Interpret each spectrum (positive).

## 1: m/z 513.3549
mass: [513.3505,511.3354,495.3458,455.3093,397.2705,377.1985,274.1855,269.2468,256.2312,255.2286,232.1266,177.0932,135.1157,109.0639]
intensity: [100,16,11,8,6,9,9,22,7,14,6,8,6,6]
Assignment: Tentative composition C30H50NaO5+. RT 7.0 min.

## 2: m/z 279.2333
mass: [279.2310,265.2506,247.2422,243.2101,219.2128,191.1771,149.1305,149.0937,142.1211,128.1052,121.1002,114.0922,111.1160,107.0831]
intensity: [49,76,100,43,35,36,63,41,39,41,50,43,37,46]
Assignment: Tentative composition C18H31O2+. Confidence 0.80. RT 7.2 min.
Annotated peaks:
  279.2310 = precursor
  243.2101 = C18H27+ (2 H2O lost)
  191.1771 = C14H23+ (C4H8O2 lost)
  149.1305 = C11H17+ (C7H14O2 lost)
  149.0937 = C10H13O+ (C8H18O lost)
  121.1002 = C9H13+ (C9H18O2 lost)
  111.1160 = C8H15+ (C10H16O2 lost)
  107.0831 = C8H11+ (C10H20O2 lost)

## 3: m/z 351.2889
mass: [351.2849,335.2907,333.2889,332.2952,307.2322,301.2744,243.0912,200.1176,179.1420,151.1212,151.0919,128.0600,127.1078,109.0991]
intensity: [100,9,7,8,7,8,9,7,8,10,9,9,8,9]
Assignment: Ion formula C20H40NaO3+; adduct and structure open. Another ion of the same compound would help confirm this. RT 7.6 min.

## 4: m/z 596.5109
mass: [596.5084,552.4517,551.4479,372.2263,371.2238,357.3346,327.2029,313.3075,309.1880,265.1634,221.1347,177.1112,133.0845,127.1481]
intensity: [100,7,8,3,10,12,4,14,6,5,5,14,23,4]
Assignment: Tentative composition C32H70NO8+. Confidence 0.58. RT 8.0 min.
Annotated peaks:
  596.5084 = precursor
  551.4479 = C30H63O8+ (C2H7N lost)
  313.3075 = C20H41O2+
  309.1880 = C14H29O7+
  265.1634 = C12H25O6+
  221.1347 = C10H21O5+
  127.1481 = C9H19+
Ranked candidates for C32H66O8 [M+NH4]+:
  29% CCCCCCCCCCCCCCCCCCOCCOCCOCCOCCOCCOCCOCCO
  71% none of these

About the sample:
Source: Homo sapiens
Instrument: maXis
Material: skin swab
Study: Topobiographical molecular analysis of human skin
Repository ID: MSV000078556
